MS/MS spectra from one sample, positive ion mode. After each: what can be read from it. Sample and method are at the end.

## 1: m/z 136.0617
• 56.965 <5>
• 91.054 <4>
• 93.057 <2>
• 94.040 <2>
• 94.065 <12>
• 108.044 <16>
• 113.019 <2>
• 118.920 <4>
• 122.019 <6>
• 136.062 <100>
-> Best ion formula, uncertain: C5H6N5+. RT = 25 s

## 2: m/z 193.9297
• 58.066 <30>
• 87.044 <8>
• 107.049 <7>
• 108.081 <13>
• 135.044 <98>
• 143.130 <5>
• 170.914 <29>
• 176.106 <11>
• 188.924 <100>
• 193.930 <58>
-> Reads as inorganic or metal-containing ion. This scan alone may not settle the call. RT = 26 s

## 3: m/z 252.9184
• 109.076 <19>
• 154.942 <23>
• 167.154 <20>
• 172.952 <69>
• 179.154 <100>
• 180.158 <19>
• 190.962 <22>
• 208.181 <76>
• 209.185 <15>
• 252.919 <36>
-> Reads as inorganic or metal-containing ion. This scan alone may not settle the call. RT = 26 s

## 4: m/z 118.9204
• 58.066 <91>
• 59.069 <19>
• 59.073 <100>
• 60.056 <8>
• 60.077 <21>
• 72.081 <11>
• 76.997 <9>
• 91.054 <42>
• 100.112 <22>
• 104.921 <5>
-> No annotation. RT = 27 s

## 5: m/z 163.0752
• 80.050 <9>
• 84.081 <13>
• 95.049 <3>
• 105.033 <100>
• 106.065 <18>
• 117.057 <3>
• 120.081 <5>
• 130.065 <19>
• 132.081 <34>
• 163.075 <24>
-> Small ions: 106.065 C7H8N+, 84.081 C5H10N+. RT = 30 s

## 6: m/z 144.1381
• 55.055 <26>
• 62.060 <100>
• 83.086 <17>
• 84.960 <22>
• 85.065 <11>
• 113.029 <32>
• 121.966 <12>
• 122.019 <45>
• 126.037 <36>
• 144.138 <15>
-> [M+H]+ of C8H17NO; best candidate, uncertain: 2-(cyclohexylamino)ethanol, OCCNC1CCCCC1. RT = 30 s.
Fragment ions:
55.055 C4H7+
62.060 C2H8NO+
83.086 C6H11+
85.065 C5H9O+
144.138 C8H18NO+ (precursor)
Possible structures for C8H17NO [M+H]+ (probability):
2-(cyclohexylamino)ethanol, OCCNC1CCCCC1: 52%
other: 48%

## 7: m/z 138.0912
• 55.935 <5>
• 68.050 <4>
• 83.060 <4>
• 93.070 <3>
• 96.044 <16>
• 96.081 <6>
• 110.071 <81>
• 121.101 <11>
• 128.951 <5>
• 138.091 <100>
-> Composition C8H12NO+; not identified further. RT = 30 s

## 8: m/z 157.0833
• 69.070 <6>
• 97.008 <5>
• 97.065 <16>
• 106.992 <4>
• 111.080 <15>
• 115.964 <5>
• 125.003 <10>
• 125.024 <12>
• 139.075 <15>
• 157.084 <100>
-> No annotation. RT = 32 s

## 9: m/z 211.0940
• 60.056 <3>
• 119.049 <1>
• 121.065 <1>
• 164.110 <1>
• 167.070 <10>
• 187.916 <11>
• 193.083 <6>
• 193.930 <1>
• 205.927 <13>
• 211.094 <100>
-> Reads as inorganic or metal-containing ion. This scan alone may not settle the call. RT = 33 s

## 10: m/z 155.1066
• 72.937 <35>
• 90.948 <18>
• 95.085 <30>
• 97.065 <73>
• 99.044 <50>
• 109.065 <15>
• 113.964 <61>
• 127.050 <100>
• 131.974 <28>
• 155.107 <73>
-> Likely formula C9H14O2 ([M+H]+, ion C9H15O2+). RT = 33 s

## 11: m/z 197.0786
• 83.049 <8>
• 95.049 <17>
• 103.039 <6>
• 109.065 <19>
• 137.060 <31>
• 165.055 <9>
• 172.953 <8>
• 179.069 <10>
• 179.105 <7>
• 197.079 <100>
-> Best ion formula, uncertain: C8H14NaO4+. RT = 34 s.
Fragment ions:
83.049 C5H7O+
95.049 C6H7O+
103.039 C4H7O3+
109.065 C7H9O+
137.060 C8H9O2+
179.069 C8H12NaO3+
197.079 C8H14NaO4+ (precursor)

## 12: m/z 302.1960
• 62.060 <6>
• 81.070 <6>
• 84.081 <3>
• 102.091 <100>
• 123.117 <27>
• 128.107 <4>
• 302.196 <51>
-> [M+H]+ of C15H27NO5; best candidate, uncertain: CC1(C)CC(OC(=O)CCC(=O)O)CC(C)(C)N1CCO. RT = 35 s.
Fragment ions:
62.060 C2H8NO+
81.070 C6H9+
102.091 C5H12NO+
123.117 C9H15+
302.196 C15H28NO5+ (precursor)
Possible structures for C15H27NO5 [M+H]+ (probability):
CC1(C)CC(OC(=O)CCC(=O)O)CC(C)(C)N1CCO: 65%
CC1(C)CC(O)CC(C)(C)N1CCOC(=O)CCC(=O)O: 5%
CCON1C(C)(C)CC(OC(=O)CCC(=O)O)CC1(C)C: 4%
CC(O)N1C(C)(C)CC(OC(=O)CCC(=O)O)CC1(C)C: 3%
other: 23%

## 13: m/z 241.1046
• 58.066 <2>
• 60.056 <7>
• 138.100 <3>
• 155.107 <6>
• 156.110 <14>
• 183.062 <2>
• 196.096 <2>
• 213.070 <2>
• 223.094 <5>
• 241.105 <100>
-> Precursor loses H2O to 223.094. Small ions: 155.107 C9H15O2+, 58.066 C3H8N+. RT = 35 s

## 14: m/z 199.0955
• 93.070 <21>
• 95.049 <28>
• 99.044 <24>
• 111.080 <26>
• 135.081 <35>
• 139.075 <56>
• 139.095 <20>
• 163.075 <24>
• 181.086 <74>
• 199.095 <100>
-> Precursor loses H2O to 181.086, 2 H2O to 163.075, C2H4O2 to 139.075, CH2O2 + H2O to 135.081. Small ions: 135.081 C9H11O+, 111.080 C7H11O+, 99.044 C5H7O2+, 95.049 C6H7O+, 93.070 C7H9+. RT = 36 s

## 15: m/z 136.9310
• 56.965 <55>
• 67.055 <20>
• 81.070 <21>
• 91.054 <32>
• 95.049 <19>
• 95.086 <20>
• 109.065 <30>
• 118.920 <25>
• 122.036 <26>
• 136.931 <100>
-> Precursor loses H2O to 118.920, HPO3 to 56.965. RT = 37 s

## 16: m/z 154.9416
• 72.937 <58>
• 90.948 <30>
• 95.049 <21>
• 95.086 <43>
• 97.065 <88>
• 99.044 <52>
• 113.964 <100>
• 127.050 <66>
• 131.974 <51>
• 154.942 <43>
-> Reads as inorganic or metal-containing ion. This scan alone may not settle the call. RT = 38 s

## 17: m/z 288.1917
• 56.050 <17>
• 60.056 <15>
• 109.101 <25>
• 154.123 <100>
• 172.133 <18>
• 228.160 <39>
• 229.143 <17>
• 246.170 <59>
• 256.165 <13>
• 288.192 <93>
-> Best ion formula, uncertain: C13H26N3O4+. RT = 38 s.
Fragment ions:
56.050 C3H6N+
109.101 C8H13+
154.123 C9H16NO+
172.133 C9H18NO2+
228.160 C12H22NO3+
229.143 C12H21O4+
246.170 C12H24NO4+
256.165 C12H22N3O3+
288.192 C13H26N3O4+ (precursor)

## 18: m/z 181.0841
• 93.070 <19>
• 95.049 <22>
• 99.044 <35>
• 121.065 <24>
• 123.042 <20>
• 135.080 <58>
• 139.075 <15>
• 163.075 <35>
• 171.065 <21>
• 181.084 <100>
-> Best ion formula, uncertain: C8H14NaO3+. This spectrum alone may not be enough to confirm it. RT = 39 s.
Fragment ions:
93.070 C7H9+
95.049 C6H7O+
99.044 C5H7O2+
121.065 C8H9O+
123.042 C5H8NaO2+
139.075 C8H11O2+
181.084 C8H14NaO3+ (precursor)

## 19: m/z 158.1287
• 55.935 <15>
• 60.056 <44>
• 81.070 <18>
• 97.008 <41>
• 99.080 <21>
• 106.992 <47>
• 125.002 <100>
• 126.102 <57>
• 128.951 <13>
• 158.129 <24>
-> Best ion formula, uncertain: C7H16N3O+. Much of the strong signal is not assigned to this ion. RT = 39 s

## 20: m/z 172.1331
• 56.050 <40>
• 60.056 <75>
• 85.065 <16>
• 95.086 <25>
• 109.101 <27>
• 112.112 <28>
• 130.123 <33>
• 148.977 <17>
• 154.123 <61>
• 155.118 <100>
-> Composition C9H18NO2+; not identified further. RT = 42 s.
Fragment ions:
56.050 C3H6N+
85.065 C5H9O+
95.086 C7H11+
109.101 C8H13+
112.112 C7H14N+
130.123 C7H16NO+
154.123 C9H16NO+

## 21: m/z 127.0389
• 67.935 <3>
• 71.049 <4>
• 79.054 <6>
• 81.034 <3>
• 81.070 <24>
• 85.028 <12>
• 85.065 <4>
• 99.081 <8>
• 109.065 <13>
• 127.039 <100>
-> Composition C6H7O3+; not identified further. RT = 43 s

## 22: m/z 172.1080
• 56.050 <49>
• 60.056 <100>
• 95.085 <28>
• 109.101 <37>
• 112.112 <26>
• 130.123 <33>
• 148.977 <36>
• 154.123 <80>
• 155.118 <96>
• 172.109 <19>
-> Likely formula C7H13N3O2 ([M+H]+, ion C7H14N3O2+). RT = 43 s

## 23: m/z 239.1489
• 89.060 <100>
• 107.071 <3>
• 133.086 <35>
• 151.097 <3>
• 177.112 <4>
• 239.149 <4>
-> Likely pentaethylene glycol, OCCOCCOCCOCCOCCO (C10H22O6, [M+H]+). Likely class: Organooxygen compounds. RT = 44 s.
Fragment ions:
89.060 C4H9O2+ (*CCOCCO)
133.086 C6H13O3+ (*CCOCCOCCO)
239.149 C10H23O6+ (precursor)
Possible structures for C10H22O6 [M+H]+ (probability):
pentaethylene glycol, OCCOCCOCCOCCOCCO: 90%
other: 10%

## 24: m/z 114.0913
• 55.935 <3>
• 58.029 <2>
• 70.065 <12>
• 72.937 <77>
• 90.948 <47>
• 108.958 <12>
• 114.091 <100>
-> Best ion formula, uncertain: C6H12NO+. Much of the strong signal is not assigned to this ion. RT = 47 s

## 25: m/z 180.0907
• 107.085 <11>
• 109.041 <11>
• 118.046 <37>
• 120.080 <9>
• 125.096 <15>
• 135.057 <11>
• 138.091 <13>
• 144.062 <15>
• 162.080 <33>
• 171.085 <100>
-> Precursor loses H2O to 162.080. Small ions: 138.091 C8H12NO+, 120.080 C8H10N+, 107.085 C8H11+. RT = 48 s

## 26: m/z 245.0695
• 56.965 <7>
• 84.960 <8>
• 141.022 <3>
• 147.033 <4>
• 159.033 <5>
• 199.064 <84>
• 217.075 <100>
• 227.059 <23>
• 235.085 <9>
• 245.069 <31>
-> Reads as metal adduct ion. RT = 48 s

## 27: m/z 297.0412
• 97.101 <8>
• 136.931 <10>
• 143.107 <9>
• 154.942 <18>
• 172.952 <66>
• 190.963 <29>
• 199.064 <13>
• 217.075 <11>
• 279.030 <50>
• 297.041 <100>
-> Precursor loses H2O to 279.030, HPO3 to 217.075, H3PO4 to 199.064. RT = 49 s

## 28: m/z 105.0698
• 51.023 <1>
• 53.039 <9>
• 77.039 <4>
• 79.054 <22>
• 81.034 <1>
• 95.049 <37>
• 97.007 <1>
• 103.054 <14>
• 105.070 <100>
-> Composition C8H9+; not identified further. RT = 49 s

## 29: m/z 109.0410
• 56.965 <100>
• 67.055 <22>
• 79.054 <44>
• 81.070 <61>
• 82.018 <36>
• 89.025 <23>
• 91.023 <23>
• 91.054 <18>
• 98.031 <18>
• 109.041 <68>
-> Unknown. RT = 49 s

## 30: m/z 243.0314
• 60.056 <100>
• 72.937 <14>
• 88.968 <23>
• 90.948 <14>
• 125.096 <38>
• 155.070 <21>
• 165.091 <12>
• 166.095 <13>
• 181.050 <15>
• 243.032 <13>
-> Small ions: 155.070 C8H11O3+. RT = 52 s

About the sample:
Source given for the study: environmental samples
Acquired on: Q Exactive
Method: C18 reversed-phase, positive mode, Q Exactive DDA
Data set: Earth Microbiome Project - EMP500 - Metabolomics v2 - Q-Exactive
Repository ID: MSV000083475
